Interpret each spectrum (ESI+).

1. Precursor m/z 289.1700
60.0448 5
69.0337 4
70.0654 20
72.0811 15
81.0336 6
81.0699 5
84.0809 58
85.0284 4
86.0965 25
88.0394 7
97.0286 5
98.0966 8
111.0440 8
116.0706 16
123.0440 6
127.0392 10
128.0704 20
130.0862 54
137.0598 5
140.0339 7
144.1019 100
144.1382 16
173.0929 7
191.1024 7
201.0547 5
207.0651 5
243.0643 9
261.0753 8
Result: Fragments with one fitting formula: 116.0706 C5H10NO2+, 98.0966 C6H12N+, 88.0394 C3H6NO2+, 86.0965 C5H12N+, 84.0809 C5H10N+, 72.0811 C4H10N+, 70.0654 C4H8N+. Often a marker: 86.0965 (leucine or isoleucine immonium), 84.0809 (lysine or pipecolate immonium), 70.0654 (proline immonium); isomers are possible. Retention time: 1.4 min.

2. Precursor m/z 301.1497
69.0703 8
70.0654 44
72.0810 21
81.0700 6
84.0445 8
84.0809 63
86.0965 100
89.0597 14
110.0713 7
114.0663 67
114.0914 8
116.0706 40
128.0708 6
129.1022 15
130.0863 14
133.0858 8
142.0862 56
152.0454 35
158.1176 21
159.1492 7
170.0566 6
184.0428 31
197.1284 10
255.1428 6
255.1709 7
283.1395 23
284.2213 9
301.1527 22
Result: Best ion formula, uncertain: C12H21N4O5+. Retention time: 1.4 min.
Fragment ions: 301.1527: C12H21N4O5+ (precursor); 283.1395: C12H19N4O4+ (loss of H2O); 197.1284: C10H17N2O2+ (loss of C2H4N2O3); 170.0566: C6H8N3O3+ (loss of C6H13NO2); 159.1492: C8H19N2O+ (loss of C4H2N2O4); 158.1176: C8H16NO2+ (loss of C4H5N3O3); 152.0454: C6H6N3O2+ (loss of C6H15NO3); 142.0862: C7H12NO2+ (loss of C5H9N3O3); 130.0863: C6H12NO2+ (loss of C6H9N3O3); 129.1022: C6H13N2O+ (loss of C6H8N2O4); 128.0708: C6H10NO2+ (loss of C6H11N3O3); 116.0706: C5H10NO2+ (loss of C7H11N3O3); 114.0914: C6H12NO+ (loss of C6H9N3O4); 114.0663: C4H8N3O+ (loss of C8H13NO4); 110.0713: C5H8N3+ (loss of C7H13NO5); 89.0597: C4H9O2+; 86.0965: C5H12N+; 84.0809: C5H10N+; 84.0445: C4H6NO+; 81.0700: C6H9+; 72.0810: C4H10N+; 70.0654: C4H8N+; 69.0703: C5H9+

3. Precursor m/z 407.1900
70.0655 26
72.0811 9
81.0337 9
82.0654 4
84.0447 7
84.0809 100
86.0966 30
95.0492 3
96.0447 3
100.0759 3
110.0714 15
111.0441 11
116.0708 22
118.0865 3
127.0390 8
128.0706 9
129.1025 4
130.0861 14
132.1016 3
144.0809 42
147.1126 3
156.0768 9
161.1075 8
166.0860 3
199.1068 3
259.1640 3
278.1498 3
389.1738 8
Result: Fragments with one fitting formula: 144.0809 C10H10N+, 116.0708 C5H10NO2+, 86.0966 C5H12N+, 84.0809 C5H10N+, 84.0447 C4H6NO+, 72.0811 C4H10N+, 70.0655 C4H8N+. Often a marker: 86.0966 (leucine or isoleucine immonium), 84.0809 (lysine or pipecolate immonium), 70.0655 (proline immonium); isomers are possible. Retention time: 1.5 min.

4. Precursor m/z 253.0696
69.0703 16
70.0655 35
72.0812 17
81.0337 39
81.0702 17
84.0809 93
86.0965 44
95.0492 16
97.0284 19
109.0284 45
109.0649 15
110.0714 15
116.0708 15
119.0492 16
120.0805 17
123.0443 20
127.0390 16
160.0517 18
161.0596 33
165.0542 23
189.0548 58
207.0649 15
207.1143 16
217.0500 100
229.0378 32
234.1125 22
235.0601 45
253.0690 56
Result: Losses from the precursor: H2O to 235.0601, 2 H2O to 217.0500, CH2O2 to 207.0649, CH2O2 + H2O to 189.0548. Tentative formulas, best first: C6H14N4O5P+ 0.55. If right, neutral C6H13N4O5P, [M+H]+. If C6H14N4O5P+: main product ions: 235.0601 C6H12N4O4P+, 217.0500 C6H10N4O3P+, 207.0649 C5H12N4O3P+, 116.0708 C5H10NO2+, 110.0714 C5H8N3+, 86.0965 C5H12N+, 84.0809 C5H10N+, 72.0812 C4H10N+, 70.0655 C4H8N+. Retention time: 1.5 min.

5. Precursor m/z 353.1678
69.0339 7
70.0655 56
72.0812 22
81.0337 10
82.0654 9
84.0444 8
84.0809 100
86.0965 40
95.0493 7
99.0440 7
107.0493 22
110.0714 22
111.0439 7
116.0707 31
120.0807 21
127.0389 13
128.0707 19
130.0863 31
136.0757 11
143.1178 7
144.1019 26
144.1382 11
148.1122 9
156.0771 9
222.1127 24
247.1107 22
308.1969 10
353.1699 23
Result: Fragments with one fitting formula: 148.1122 C10H14N+, 120.0807 C8H10N+, 116.0707 C5H10NO2+, 86.0965 C5H12N+, 84.0809 C5H10N+, 84.0444 C4H6NO+, 82.0654 C5H8N+, 72.0812 C4H10N+, 70.0655 C4H8N+. Often a marker: 120.0807 (phenylalanine immonium), 86.0965 (leucine or isoleucine immonium), 84.0809 (lysine or pipecolate immonium); isomers are possible. Tentative formulas, best first: C12H25N4O8+ 0.10. Retention time: 1.5 min.

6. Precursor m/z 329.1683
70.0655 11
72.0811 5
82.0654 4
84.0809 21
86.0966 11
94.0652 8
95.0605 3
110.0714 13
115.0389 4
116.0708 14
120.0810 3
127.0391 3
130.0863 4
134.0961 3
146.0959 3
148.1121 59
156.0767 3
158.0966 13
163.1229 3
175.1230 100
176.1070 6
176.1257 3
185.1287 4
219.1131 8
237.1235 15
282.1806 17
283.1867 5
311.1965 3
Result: C15H25N2O6+; most likely C15H24N2O6 as [M+H]+. No structure assigned. Retention time: 1.5 min.
Fragment ions: 237.1235: C12H17N2O3+ (loss of C3H8O3); 219.1131: C12H15N2O2+ (loss of C3H10O4); 176.1070: C11H14NO+ (loss of C4H11NO5); 175.1230: C11H15N2+ (loss of C4H10O6); 158.0966: C11H12N+ (loss of C4H13NO6); 148.1121: C10H14N+ (loss of C5H11NO6); 130.0863: C6H12NO2+ (loss of C9H13NO4); 116.0708: C5H10NO2+; 94.0652: C6H8N+; 86.0966: C5H12N+; 84.0809: C5H10N+; 82.0654: C5H8N+; 72.0811: C4H10N+; 70.0655: C4H8N+
Ranked candidates for C15H24N2O6 [M+H]+: NC(CCCCn1c(C=O)ccc1CO)C(=O)OCC(O)CO (in silico): 0.15; none of these: 0.85

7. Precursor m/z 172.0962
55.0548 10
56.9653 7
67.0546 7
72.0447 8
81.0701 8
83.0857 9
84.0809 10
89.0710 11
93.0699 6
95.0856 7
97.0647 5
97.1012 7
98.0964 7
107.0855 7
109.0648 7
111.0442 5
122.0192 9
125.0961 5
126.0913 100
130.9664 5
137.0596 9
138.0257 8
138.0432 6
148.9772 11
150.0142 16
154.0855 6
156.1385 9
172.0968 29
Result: C8H14NO3+; most likely C8H13NO3 as [M+H]+. No structure assigned. Retention time: 1.5 min.
Fragment ions: 172.0968: C8H14NO3+ (precursor); 154.0855: C8H12NO2+ (loss of H2O); 137.0596: C8H9O2+ (loss of H2O + NH3); 126.0913: C7H12NO+ (loss of CH2O2); 111.0442: C6H7O2+ (loss of C2H7NO); 109.0648: C7H9O+ (loss of CH5NO2); 98.0964: C6H12N+ (loss of C2H2O3); 97.1012: C7H13+ (loss of CHNO3); 97.0647: C6H9O+ (loss of C2H5NO2); 95.0856: C7H11+ (loss of CH3NO3); 93.0699: C7H9+ (loss of CH5NO3); 84.0809: C5H10N+ (loss of C3H4O3); 83.0857: C6H11+ (loss of C2H3NO3); 81.0701: C6H9+ (loss of C2H5NO3); 72.0447: C3H6NO+ (loss of C5H8O2); 67.0546: C5H7+ (loss of C3H7NO3); 55.0548: C4H7+ (loss of C4H7NO3)
Ranked candidates for C8H13NO3 [M+H]+: diethadione, CCC1(CC)COC(=O)NC1=O: 0.10; Levetiracetam acid, CCC(C(=O)O)N1CCCC1=O: 0.04; none of these: 0.86

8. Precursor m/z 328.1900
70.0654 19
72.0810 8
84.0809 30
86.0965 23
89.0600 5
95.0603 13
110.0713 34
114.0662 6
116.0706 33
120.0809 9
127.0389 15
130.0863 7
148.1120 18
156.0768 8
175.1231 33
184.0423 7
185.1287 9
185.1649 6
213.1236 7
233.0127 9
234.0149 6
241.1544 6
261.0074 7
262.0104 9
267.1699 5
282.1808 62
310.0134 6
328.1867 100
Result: Fragments with one fitting formula: 148.1120 C10H14N+, 120.0809 C8H10N+, 116.0706 C5H10NO2+, 95.0603 C5H7N2+, 89.0600 C4H9O2+, 86.0965 C5H12N+, 84.0809 C5H10N+, 72.0810 C4H10N+, 70.0654 C4H8N+. Often a marker: 86.0965 (leucine or isoleucine immonium), 84.0809 (lysine or pipecolate immonium), 70.0654 (proline immonium); isomers are possible. Retention time: 1.5 min.

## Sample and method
Species: Homo sapiens
Acquired on: Q Exactive
Study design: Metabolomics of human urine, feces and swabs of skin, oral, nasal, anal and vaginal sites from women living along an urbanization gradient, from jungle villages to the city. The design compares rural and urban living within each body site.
Run details: method: C18 positive ESI, Q Exactive; extract: ethanol-water (9:1); material: feces; clinical group: healthy
Dataset: Amerindians UrbanizationGradient
